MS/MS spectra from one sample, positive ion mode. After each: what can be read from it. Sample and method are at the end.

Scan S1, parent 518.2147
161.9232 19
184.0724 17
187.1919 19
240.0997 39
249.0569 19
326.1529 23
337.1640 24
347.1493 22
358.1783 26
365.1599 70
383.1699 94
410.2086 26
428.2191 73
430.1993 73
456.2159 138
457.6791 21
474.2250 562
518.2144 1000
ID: Ion C28H33NNaO7+, likely [M+Na]+ of C28H33NO7; structure open. Likely class: Cytochalasans. Retention time: 213 s.
Peak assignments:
  m/z 518.2144 precursor
  m/z 474.2250 C27H33NNaO5+ loss of CO2
  m/z 456.2159 C27H31NNaO4+ loss of CH2O3
  m/z 430.1993 C25H29NNaO4+ loss of C3H4O3
  m/z 428.2191 C26H31NNaO3+ loss of C2H2O4
  m/z 410.2086 C26H29NNaO2+ loss of C2H4O5
  m/z 383.1699 C20H26NNaO5+•
  m/z 365.1599 C19H25O7+ loss of C9H8NNa
  m/z 358.1783 C22H25NNaO2+ loss of C6H8O5
  m/z 240.0997 C13H15NNaO2+
Possible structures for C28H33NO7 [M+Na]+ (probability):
  0.30 Cytochalasine, CC1CC=CC2C3OC3(C)C(C)C3C(Cc4ccccc4)NC(=O)C23OC(=O)OC=CC(C)(O)C1=O
  0.24 CC1=C2C(Cc3ccccc3)NC(=O)C23OC(=O)OC=CC(C)(O)C(=O)C(C)CC=CC3C(O)C1C
  0.46 none of these

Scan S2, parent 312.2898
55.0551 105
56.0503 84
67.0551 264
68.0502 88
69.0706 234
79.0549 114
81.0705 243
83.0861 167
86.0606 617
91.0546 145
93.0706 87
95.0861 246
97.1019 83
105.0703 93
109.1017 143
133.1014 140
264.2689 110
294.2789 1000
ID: A weak lead: SPB 19:2;O2, C19H37NO2, [M+H]+. Retention time: 250 s.
Peak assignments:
  m/z 294.2789 C19H36NO+ loss of H2O
  m/z 264.2689 C18H34N+ loss of CH4O2
  m/z 133.1014 C10H13+ loss of C9H25NO2
  m/z 109.1017 C8H13+
  m/z 105.0703 C8H9+
  m/z 97.1019 C7H13+
  m/z 95.0861 C7H11+
  m/z 93.0706 C7H9+
  m/z 91.0546 C7H7+
  m/z 86.0606 C4H8NO+
  m/z 83.0861 C6H11+
  m/z 81.0705 C6H9+
  m/z 79.0549 C6H7+
  m/z 69.0706 C5H9+
  m/z 68.0502 C4H6N+
  m/z 67.0551 C5H7+
  m/z 56.0503 C3H6N+
  m/z 55.0551 C4H7+

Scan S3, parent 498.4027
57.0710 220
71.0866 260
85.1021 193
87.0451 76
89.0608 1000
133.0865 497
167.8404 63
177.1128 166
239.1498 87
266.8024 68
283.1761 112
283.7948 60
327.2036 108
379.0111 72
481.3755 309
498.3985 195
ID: Ion C25H56NO8+, likely [M+NH4]+ of C25H52O8; structure open. A better scan would help confirm this. Retention time: 299 s.
Peak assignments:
  m/z 498.3985 precursor
  m/z 481.3755 C25H53O8+ loss of NH3
  m/z 283.1761 C12H27O7+
  m/z 239.1498 C10H23O6+
  m/z 177.1128 C8H17O4+
  m/z 133.0865 C6H13O3+
  m/z 89.0608 C4H9O2+
  m/z 87.0451 C4H7O2+
  m/z 85.1021 C6H13+
Possible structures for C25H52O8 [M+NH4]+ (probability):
  0.34 CCCCCCCCCCCOCCOCCOCCOCCOCCOCCOCCO
  0.66 none of these

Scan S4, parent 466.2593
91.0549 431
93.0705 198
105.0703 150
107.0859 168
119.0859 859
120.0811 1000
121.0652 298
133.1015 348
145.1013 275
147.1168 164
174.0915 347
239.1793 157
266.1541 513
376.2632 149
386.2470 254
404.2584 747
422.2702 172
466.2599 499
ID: Ion C28H36NO5+, likely [M+H]+ of C28H35NO5; structure open. Retention time: 273 s.
Peak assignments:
  m/z 466.2599 precursor
  m/z 422.2702 C27H36NO3+ loss of CO2
  m/z 404.2584 C27H34NO2+ loss of CH2O3
  m/z 386.2470 C27H32NO+ loss of CH4O4
  m/z 376.2632 C26H34NO+ loss of C2H2O4
  m/z 266.1541 C18H20NO+
  m/z 239.1793 C18H23+
  m/z 174.0915 C11H12NO+
  m/z 147.1168 C11H15+
  m/z 145.1013 C11H13+
  m/z 133.1015 C10H13+
  m/z 121.0652 C8H9O+
  m/z 120.0811 C8H10N+
  m/z 119.0859 C9H11+
  m/z 107.0859 C8H11+
  m/z 105.0703 C8H9+
  m/z 93.0705 C7H9+
  m/z 91.0549 C7H7+

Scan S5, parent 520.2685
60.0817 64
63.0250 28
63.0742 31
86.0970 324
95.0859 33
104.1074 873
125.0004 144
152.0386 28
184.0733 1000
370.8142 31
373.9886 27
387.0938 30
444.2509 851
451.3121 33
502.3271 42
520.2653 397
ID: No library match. Formula candidates: C24H43NO9P+ (score 0.18, explains 78%). Low-mass fragments fit 104.1074 C5H14NO+, 86.0970 C5H12N+, 60.0817 C3H10N+. Possible markers: 104.1074 (choline). Retention time: 275 s.

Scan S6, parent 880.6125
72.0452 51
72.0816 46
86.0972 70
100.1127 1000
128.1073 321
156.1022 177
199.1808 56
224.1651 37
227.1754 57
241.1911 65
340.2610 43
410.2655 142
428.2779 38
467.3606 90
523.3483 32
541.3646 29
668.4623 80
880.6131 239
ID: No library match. No formula scored well. Low-mass fragments fit 156.1022 C8H14NO2+, 128.1073 C7H14NO+, 100.1127 C6H14N+, 86.0972 C5H12N+, 72.0452 C3H6NO+. Retention time: 312 s.

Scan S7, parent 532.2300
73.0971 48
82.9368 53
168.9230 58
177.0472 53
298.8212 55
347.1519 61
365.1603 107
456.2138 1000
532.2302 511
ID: Ion formula probably C29H35NNaO7+. Retention time: 228 s.
Peak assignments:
  m/z 532.2302 precursor
  m/z 456.2138 C27H31NNaO4+ loss of C2H4O3
  m/z 365.1603 C19H25O7+ loss of C10H10NNa

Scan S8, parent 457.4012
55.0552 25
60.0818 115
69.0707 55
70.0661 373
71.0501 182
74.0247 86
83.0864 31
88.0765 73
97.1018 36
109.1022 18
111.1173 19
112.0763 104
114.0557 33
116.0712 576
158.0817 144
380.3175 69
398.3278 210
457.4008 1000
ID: Ion formula probably C26H53N2O4+. Retention time: 270 s.
Peak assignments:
  m/z 457.4008 precursor
  m/z 398.3278 C23H44NO4+ loss of C3H9N
  m/z 380.3175 C23H42NO3+ loss of C3H11NO
  m/z 158.0817 C7H12NO3+
  m/z 116.0712 C5H10NO2+
  m/z 114.0557 C5H8NO2+
  m/z 112.0763 C6H10NO+
  m/z 97.1018 C7H13+
  m/z 88.0765 C4H10NO+
  m/z 83.0864 C6H11+
  m/z 74.0247 C2H4NO2+
  m/z 71.0501 C4H7O+
  m/z 70.0661 C4H8N+
  m/z 69.0707 C5H9+
  m/z 55.0552 C4H7+

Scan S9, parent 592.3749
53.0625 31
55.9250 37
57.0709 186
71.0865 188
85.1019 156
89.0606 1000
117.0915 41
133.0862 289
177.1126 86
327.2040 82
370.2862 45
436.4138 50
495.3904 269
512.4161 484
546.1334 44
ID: [M+NH4]+ of C26H54O11S; a weak lead is CCCCCCCCCCCCOCCOCCOCCOCCOCCOCCOCCOS(=O)(=O)O or something close to it. Retention time: 302 s.
Peak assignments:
  m/z 495.3904 C26H55O8+ loss of H3NO3S
  m/z 177.1126 C8H17O4+
  m/z 133.0862 C6H13O3+
  m/z 117.0915 C6H13O2+
  m/z 89.0606 C4H9O2+
  m/z 85.1019 C6H13+
  m/z 71.0865 C5H11+
  m/z 57.0709 C4H9+
Possible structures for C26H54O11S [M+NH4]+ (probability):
  0.51 CCCCCCCCCCCCOCCOCCOCCOCCOCCOCCOCCOS(=O)(=O)O
  0.49 none of these

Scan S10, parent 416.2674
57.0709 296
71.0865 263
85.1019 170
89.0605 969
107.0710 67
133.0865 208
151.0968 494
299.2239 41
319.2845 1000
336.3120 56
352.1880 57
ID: [M+NH4]+ of C18H38O7S; a weak lead is 2-[2-(2-dodecoxyethoxy)ethoxy]ethyl hydrogen sulfate, CCCCCCCCCCCCOCCOCCOCCOS(=O)(=O)O or something close to it. Likely class: Organic sulfuric acids and derivatives. Retention time: 287 s.
Peak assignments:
  m/z 319.2845 C18H39O4+ loss of H3NO3S
  m/z 151.0968 C6H15O4+
  m/z 133.0865 C6H13O3+
  m/z 107.0710 C4H11O3+
  m/z 89.0605 C4H9O2+
  m/z 85.1019 C6H13+
  m/z 71.0865 C5H11+
  m/z 57.0709 C4H9+
Possible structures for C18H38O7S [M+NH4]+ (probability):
  0.69 2-[2-(2-dodecoxyethoxy)ethoxy]ethyl hydrogen sulfate, CCCCCCCCCCCCOCCOCCOCCOS(=O)(=O)O
  0.31 none of these

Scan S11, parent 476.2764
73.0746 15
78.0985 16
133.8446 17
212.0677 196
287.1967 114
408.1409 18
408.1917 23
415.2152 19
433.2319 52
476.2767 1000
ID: A weak lead: LPE 16:0, C21H44NO7P, [M+Na]+. A better scan would help confirm this. Retention time: 280 s.
Peak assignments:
  m/z 476.2767 precursor
  m/z 433.2319 C19H39NaO7P+ loss of C2H5N

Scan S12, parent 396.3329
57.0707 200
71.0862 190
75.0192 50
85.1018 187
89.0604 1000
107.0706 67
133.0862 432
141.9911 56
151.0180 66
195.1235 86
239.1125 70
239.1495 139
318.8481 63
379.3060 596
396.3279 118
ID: [M+NH4]+ of C20H42O6; a weak lead is 2-[2-[2-[2-(2-decoxyethoxy)ethoxy]ethoxy]ethoxy]ethanol, CCCCCCCCCCOCCOCCOCCOCCOCCO or something close to it. Retention time: 277 s.
Peak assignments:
  m/z 396.3279 precursor
  m/z 379.3060 C20H43O6+ loss of NH3
  m/z 239.1495 C10H23O6+ loss of C10H23N
  m/z 195.1235 C8H19O5+
  m/z 133.0862 C6H13O3+
  m/z 107.0706 C4H11O3+
  m/z 89.0604 C4H9O2+
  m/z 85.1018 C6H13+
  m/z 71.0862 C5H11+
  m/z 57.0707 C4H9+
Possible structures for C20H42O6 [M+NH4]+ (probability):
  0.51 2-[2-[2-[2-(2-decoxyethoxy)ethoxy]ethoxy]ethoxy]ethanol, CCCCCCCCCCOCCOCCOCCOCCOCCO
  0.06 CCCCC(C)CCCCOCCOCCOCCOCCOCCO
  0.05 CCCCCCC(C)CCOCCOCCOCCOCCOCCO
  0.04 CC(C)CCCCCCCOCCOCCOCCOCCOCCO
  0.04 CCCCCC(C)CCCOCCOCCOCCOCCOCCO
  0.30 none of these

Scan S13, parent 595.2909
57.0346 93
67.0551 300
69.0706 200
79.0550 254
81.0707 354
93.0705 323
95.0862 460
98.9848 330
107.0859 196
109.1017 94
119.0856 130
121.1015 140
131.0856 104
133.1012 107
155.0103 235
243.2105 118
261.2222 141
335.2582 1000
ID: A weak lead: LPI 18:3, C27H47O12P, [M+H]+. Retention time: 239 s.
Peak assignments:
  m/z 335.2582 C21H35O3+
  m/z 261.2222 C18H29O+
  m/z 243.2105 C18H27+
  m/z 155.0103 C3H8O5P+
  m/z 133.1012 C10H13+
  m/z 131.0856 C10H11+
  m/z 121.1015 C9H13+
  m/z 119.0856 C9H11+
  m/z 109.1017 C8H13+
  m/z 107.0859 C8H11+
  m/z 98.9848 H4O4P+
  m/z 95.0862 C7H11+
  m/z 93.0705 C7H9+
  m/z 81.0707 C6H9+
  m/z 79.0550 C6H7+
  m/z 69.0706 C5H9+
  m/z 67.0551 C5H7+

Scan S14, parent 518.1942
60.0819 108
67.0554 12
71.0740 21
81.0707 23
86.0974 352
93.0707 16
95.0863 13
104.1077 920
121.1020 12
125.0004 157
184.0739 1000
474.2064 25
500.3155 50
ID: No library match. Formula candidates: C26H33NO8P+ (score 0.24, explains 82%). Low-mass fragments fit 104.1077 C5H14NO+, 86.0974 C5H12N+. Possible markers: 104.1077 (choline). Retention time: 251 s.

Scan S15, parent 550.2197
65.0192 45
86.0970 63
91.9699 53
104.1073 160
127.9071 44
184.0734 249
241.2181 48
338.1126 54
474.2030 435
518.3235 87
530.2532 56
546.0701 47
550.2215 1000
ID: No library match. No formula scored well. Low-mass fragments fit 104.1073 C5H14NO+, 86.0970 C5H12N+. Possible markers: 104.1073 (choline). Retention time: 246 s.

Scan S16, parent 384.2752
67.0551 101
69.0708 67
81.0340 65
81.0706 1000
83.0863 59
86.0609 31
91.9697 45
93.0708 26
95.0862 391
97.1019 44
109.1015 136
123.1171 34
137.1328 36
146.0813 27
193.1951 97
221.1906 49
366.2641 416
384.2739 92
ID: Ion C21H38NO5+, likely [M+H]+ of C21H37NO5; structure open. Retention time: 279 s.
Peak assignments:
  m/z 384.2739 precursor
  m/z 366.2641 C21H36NO4+ loss of H2O
  m/z 221.1906 C15H25O+ loss of C6H13NO4
  m/z 193.1951 C14H25+ loss of C7H13NO5
  m/z 109.1015 C8H13+
  m/z 97.1019 C7H13+
  m/z 95.0862 C7H11+
  m/z 83.0863 C6H11+
  m/z 81.0706 C6H9+
  m/z 81.0340 C5H5O+
  m/z 69.0708 C5H9+
  m/z 67.0551 C5H7+

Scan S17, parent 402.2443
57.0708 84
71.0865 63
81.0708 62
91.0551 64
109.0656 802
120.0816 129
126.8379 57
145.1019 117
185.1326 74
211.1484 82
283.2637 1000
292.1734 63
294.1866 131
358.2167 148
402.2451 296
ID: Ion formula probably C27H32NO2+. A better scan would help confirm this. Retention time: 287 s.
Peak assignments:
  m/z 402.2451 precursor
  m/z 358.2167 C25H28NO+ loss of C2H4O
  m/z 294.1866 C20H24NO+ loss of C7H8O
  m/z 211.1484 C16H19+ loss of C11H13NO2
  m/z 185.1326 C14H17+
  m/z 145.1019 C11H13+
  m/z 120.0816 C8H10N+
  m/z 109.0656 C7H9O+
  m/z 91.0551 C7H7+
  m/z 81.0708 C6H9+
  m/z 71.0865 C5H11+
  m/z 57.0708 C4H9+

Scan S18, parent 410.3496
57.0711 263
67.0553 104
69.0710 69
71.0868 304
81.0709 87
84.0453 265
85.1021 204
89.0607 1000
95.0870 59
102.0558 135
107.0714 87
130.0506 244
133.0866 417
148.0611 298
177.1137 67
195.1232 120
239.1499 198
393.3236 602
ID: The ion is C21H48NO6+. Likely class: Organooxygen compounds. A better scan would help confirm this. Retention time: 298 s.
Peak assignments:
  m/z 239.1499 C10H23O6+ loss of C11H25N
  m/z 195.1232 C8H19O5+
  m/z 107.0714 C4H11O3+
  m/z 85.1021 C6H13+
  m/z 81.0709 C6H9+
  m/z 67.0553 C5H7+

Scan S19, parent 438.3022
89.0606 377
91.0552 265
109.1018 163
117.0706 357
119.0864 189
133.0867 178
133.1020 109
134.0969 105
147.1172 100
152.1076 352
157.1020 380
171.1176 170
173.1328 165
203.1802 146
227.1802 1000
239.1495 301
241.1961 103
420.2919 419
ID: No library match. No formula scored well. Precursor loses H2O to 420.2919. Low-mass fragments fit 173.1328 C13H17+, 171.1176 C13H15+, 157.1020 C12H13+, 152.1076 C9H14NO+, 147.1172 C11H15+, 134.0969 C9H12N+, 133.1020 C10H13+, 133.0867 C6H13O3+, 119.0864 C9H11+, 117.0706 C9H9+, 109.1018 C8H13+, 89.0606 C4H9O2+. Possible markers: 133.0867 (polyethylene glycol unit), 89.0606 (polyethylene glycol unit). Retention time: 307 s.

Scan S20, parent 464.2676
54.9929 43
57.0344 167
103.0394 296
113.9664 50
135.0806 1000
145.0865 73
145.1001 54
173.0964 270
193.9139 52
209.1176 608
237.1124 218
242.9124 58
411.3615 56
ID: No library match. Formula candidates: C22H42NO7S+ (score 0.31, explains 67%); C22H44NO5P2+ (score 0.12, explains 71%). Low-mass fragments fit 145.0865 C7H13O3+, 135.0806 C9H11O+, 103.0394 C4H7O3+. Retention time: 234 s.

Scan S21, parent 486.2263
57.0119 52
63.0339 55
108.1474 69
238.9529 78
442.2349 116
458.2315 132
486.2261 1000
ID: The ion is C28H33NNaO5+. This ion alone may not settle the call. Retention time: 257 s.

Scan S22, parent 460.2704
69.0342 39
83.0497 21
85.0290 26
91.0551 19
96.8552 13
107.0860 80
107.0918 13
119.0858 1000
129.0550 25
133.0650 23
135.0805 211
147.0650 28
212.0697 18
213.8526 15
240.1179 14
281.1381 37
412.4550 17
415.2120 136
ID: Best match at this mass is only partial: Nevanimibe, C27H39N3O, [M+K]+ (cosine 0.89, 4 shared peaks). Formula candidates: C26H38NO6+ (score 0.47, explains 84%). Precursor loses C2H7N to 415.2120. Low-mass fragments fit 119.0858 C9H11+, 107.0860 C8H11+. Retention time: 225 s.

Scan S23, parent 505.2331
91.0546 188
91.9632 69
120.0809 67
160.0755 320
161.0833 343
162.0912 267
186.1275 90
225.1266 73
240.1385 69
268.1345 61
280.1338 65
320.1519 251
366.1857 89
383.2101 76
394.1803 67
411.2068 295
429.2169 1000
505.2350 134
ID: Ion formula probably C29H33N2O6+. Retention time: 213 s.
Peak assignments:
  m/z 505.2350 precursor
  m/z 429.2169 C27H29N2O3+ loss of C2H4O3
  m/z 411.2068 C27H27N2O2+ loss of C2H6O4
  m/z 394.1803 C27H24NO2+ loss of C2H9NO4
  m/z 366.1857 C26H24NO+ loss of C3H9NO5
  m/z 320.1519 C20H20N2O2+•
  m/z 280.1338 C18H18NO2+
  m/z 268.1345 C17H18NO2+
  m/z 240.1385 C16H18NO+
  m/z 225.1266 C16H17O+
  m/z 186.1275 C13H16N+
  m/z 162.0912 C10H12NO+
  m/z 161.0833 C10H11NO+•
  m/z 160.0755 C10H10NO+
  m/z 120.0809 C8H10N+
  m/z 91.0546 C7H7+

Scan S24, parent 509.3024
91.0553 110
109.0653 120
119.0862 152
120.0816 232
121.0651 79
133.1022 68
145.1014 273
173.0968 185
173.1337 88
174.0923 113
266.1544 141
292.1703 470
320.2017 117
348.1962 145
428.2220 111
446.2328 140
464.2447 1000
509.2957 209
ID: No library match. No formula scored well. Precursor loses C2H7N to 464.2447. Low-mass fragments fit 145.1014 C11H13+, 121.0651 C8H9O+, 120.0816 C8H10N+, 119.0862 C9H11+, 109.0653 C7H9O+. Possible markers: 120.0816 (phenylalanine immonium). Retention time: 258 s.

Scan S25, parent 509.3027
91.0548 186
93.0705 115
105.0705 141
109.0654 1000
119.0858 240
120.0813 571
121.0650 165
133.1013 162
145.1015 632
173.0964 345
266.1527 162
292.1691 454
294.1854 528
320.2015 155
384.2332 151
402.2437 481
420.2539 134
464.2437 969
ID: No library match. No formula scored well. Precursor loses C2H7N to 464.2437. Low-mass fragments fit 145.1015 C11H13+, 133.1013 C10H13+, 121.0650 C8H9O+, 120.0813 C8H10N+, 119.0858 C9H11+, 109.0654 C7H9O+, 105.0705 C8H9+, 93.0705 C7H9+, 91.0548 C7H7+. Possible markers: 120.0813 (phenylalanine immonium), 91.0548 (benzyl or tropylium). Retention time: 293 s.

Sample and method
MS platform: Orbitrap
Study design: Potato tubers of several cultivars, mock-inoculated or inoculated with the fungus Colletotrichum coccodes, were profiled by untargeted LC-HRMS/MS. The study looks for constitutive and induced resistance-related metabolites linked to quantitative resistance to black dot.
Run type: pooled QC
